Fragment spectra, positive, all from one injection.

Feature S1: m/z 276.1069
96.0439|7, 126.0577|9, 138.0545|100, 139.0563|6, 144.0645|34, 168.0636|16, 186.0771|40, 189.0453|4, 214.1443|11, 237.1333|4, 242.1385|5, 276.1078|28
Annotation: Best ion formula, uncertain: C11H18NO7+. This scan alone may not settle the call. (p = 0.87). Observed at 0.6 min.
Peak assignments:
  96.0439 = C5H6NO+ loss of C6H12O6
  138.0545 = C7H8NO2+ loss of C4H10O5
  144.0645 = C6H10NO3+ loss of C5H8O4
  276.1078 = C11H18NO7+ precursor
Possible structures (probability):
  N-Acetylmuramic Acid, CC(=O)NC1C(O)OC(CO)C(O)C1OC(C)C(=O)O as [M+H-H2O]+ 30%
  C=CC(=O)OC1OC(CO)C(O)C(O)C1NC(C)=O as [M+H]+ 13%
  2-Acetamido-4-O-(1-carboxyethyl)-2-deoxyglucose, CC(=O)NC1C(O)OC(CO)C(OC(C)C(=O)O)C1O as [M+H-H2O]+ 4%
  none of these 53%

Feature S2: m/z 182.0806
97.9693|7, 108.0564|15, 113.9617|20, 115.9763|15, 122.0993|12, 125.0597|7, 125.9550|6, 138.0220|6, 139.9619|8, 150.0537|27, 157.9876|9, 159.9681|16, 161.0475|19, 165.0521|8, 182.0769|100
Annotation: Losses from the precursor: NH3 to 165.0521, CH4O to 150.0537. Small ions: 125.0597 C7H9O2+. No confident formula. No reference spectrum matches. Observed at 0.6 min.

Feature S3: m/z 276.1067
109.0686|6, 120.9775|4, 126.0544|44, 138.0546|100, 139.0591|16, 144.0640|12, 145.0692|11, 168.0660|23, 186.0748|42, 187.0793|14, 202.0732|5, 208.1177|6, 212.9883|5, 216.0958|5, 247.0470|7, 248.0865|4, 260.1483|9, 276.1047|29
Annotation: The ion is C11H18NO7+. (p = 0.99). Observed at 0.6 min.
Peak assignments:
  126.0544 = C6H8NO2+ loss of C5H10O5
  138.0546 = C7H8NO2+ loss of C4H10O5
  144.0640 = C6H10NO3+ loss of C5H8O4
  186.0748 = C8H12NO4+ loss of C3H6O3
  276.1047 = C11H18NO7+ precursor
Possible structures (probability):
  N-Acetylmuramic Acid, CC(=O)NC1C(O)OC(CO)C(O)C1OC(C)C(=O)O as [M+H-H2O]+ 30%
  (5-acetamido-3,4,6-trihydroxyoxan-2-yl)methyl prop-2-enoate, C=CC(=O)OCC1OC(O)C(NC(C)=O)C(O)C1O as [M+H]+ 6%
  2-Acetamido-4-O-(1-carboxyethyl)-2-deoxyglucose, CC(=O)NC1C(O)OC(CO)C(OC(C)C(=O)O)C1O as [M+H-H2O]+ 4%
  none of these 60%

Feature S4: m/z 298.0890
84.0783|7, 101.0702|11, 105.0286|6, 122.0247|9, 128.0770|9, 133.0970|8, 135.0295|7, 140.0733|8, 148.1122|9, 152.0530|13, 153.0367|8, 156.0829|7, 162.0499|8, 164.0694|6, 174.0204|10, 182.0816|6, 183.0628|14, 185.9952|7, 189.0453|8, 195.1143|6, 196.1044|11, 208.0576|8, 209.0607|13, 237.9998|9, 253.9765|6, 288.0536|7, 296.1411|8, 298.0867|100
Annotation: Best ion formula, uncertain: C11H17NNaO7+. Another ion of the same compound would help confirm this. Observed at 0.6 min.

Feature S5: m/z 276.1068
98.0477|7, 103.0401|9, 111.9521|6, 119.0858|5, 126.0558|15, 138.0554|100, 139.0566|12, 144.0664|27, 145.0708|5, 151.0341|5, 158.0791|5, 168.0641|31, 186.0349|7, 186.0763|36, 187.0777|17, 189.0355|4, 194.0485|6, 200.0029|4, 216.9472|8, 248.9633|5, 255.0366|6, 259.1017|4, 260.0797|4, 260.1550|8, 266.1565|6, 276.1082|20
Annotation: Best ion formula, uncertain: C11H18NO7+. Observed at 0.6 min.

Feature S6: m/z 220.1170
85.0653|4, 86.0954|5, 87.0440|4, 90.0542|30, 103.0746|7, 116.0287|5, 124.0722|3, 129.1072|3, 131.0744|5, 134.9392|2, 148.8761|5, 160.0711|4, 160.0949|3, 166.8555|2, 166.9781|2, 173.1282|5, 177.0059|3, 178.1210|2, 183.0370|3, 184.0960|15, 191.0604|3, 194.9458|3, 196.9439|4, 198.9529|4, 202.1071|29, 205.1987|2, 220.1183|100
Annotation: Tentatively pantothenic acid, CC(C)(CO)C(O)C(=O)NCCC(=O)O (C9H17NO5, [M+H]+). (p = 0.57). Observed at 0.8 min.
Peak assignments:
  85.0653 = C5H9O+ loss of C4H9NO4
  86.0954 = C5H12N+ loss of C4H6O5
  87.0440 = C4H7O2+ loss of C5H11NO3
  90.0542 = C3H8NO2+ loss of C6H10O3
  103.0746 = C5H11O2+ loss of C4H7NO3
  184.0960 = C9H14NO3+ loss of 2 H2O
  202.1071 = C9H16NO4+ loss of H2O
  220.1183 = C9H18NO5+ precursor
Possible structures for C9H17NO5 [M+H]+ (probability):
  pantothenic acid, CC(C)(CO)C(O)C(=O)NCCC(=O)O 57%
  none of these 43%

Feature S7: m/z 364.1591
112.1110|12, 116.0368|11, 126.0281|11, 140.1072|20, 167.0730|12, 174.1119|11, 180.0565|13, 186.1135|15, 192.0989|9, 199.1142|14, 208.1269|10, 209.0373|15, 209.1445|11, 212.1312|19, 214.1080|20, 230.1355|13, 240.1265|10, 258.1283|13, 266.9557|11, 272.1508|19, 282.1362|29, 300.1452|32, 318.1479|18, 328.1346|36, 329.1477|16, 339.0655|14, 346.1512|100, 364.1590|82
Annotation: Small ions: 174.1119 C8H16NO3+, 140.1072 C8H14NO+, 112.1110 C7H14N+. No confident formula. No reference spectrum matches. Observed at 0.6 min.

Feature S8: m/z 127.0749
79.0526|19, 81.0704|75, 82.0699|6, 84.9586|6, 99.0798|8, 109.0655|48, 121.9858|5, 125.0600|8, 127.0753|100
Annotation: Best ion formula, uncertain: C7H11O2+. This scan alone may not settle the call. (p = 0.90). Observed at 0.6 min.
Peak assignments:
  81.0704 = C6H9+ loss of CH2O2
  99.0798 = C6H11O+ loss of CO
  127.0753 = C7H11O2+ precursor

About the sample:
Organism or sample type: Homo sapiens
MS platform: maXis impact HD
This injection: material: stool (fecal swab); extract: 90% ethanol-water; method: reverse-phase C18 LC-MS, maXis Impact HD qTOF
Dataset: American Gut Phase 1 - Metabolomics
